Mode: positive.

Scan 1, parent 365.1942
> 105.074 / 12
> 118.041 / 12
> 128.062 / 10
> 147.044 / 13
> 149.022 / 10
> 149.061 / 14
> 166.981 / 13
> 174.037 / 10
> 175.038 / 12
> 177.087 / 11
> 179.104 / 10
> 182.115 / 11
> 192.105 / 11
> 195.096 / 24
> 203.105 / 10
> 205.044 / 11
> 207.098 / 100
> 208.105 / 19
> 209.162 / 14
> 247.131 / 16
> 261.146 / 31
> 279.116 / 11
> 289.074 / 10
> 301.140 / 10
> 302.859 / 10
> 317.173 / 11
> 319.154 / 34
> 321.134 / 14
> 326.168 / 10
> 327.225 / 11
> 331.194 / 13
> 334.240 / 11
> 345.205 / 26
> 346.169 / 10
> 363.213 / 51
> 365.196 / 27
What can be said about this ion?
C18H30NaO6+; most likely C18H30O6 as [M+Na]+. No structure assigned. This scan alone may not settle the call. (p = 0.89). RT = 230 s.
Peaks:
365.196: precursor
321.134: C15H22NaO6+ loss of C3H8
319.154: C16H24NaO5+ loss of C2H6O
317.173: C17H26NaO4+ loss of CH4O2
207.098: C10H16NaO3+ loss of C8H14O3
203.105: C11H16NaO2+ loss of C7H14O4
179.104: C9H16NaO2+ loss of C9H14O4
177.087: C9H14NaO2+ loss of C9H16O4
149.061: C9H9O2+
147.044: C9H7O2+

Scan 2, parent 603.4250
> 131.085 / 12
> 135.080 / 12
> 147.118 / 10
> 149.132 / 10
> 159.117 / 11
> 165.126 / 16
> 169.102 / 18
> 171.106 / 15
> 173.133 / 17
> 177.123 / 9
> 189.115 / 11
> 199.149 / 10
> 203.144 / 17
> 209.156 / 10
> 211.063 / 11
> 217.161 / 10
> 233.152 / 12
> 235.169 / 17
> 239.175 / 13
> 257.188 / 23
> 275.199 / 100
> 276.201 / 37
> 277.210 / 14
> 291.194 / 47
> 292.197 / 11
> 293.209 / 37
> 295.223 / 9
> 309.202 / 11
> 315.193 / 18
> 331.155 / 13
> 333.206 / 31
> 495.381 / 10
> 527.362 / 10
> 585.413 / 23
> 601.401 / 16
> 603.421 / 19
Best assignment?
Ion formula probably C36H59O7+. (p = 0.69). RT = 296 s.
Peaks:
603.421: precursor
585.413: C36H57O6+ loss of H2O
495.381: C33H51O3+ loss of C3H8O4
333.206: C20H29O4+
331.155: C19H23O5+
315.193: C20H27O3+
293.209: C18H29O3+
291.194: C18H27O3+
275.199: C18H27O2+
257.188: C18H25O+
235.169: C15H23O2+
233.152: C15H21O2+
217.161: C15H21O+
209.156: C13H21O2+
203.144: C14H19O+
199.149: C15H19+
173.133: C13H17+
169.102: C13H13+
165.126: C11H17O+
159.117: C12H15+
149.132: C11H17+
147.118: C11H15+
135.080: C9H11O+
131.085: C10H11+

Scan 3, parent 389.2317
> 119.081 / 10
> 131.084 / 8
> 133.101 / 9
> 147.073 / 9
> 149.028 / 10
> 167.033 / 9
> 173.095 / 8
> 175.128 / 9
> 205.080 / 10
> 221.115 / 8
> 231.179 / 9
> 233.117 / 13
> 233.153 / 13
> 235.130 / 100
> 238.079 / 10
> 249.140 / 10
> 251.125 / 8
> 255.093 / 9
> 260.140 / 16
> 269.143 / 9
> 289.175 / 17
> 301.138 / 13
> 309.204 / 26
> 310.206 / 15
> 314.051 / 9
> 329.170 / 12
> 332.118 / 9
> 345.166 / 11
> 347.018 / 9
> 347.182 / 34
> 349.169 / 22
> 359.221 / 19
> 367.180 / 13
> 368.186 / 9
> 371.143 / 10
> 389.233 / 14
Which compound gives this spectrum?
Ion formula probably C21H34NaO5+. Another ion of the same compound would help confirm this. (p = 0.59). RT = 306 s.
Peaks:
389.233: precursor
359.221: C20H32NaO4+ loss of CH2O
347.182: C18H28NaO5+ loss of C3H6
345.166: C18H26NaO5+ loss of C3H8
329.170: C18H26NaO4+ loss of C3H8O
301.138: C16H22NaO4+ loss of C5H12O
289.175: C16H26NaO3+ loss of C5H8O2
133.101: C10H13+

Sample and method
Organism: Cyanobacteria
Mass spectrometer: maXis
Preparation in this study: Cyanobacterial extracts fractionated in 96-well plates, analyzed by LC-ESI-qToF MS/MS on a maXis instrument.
Method: LC-ESI-qToF MS/MS, maXis
Project: Cyanobacteria
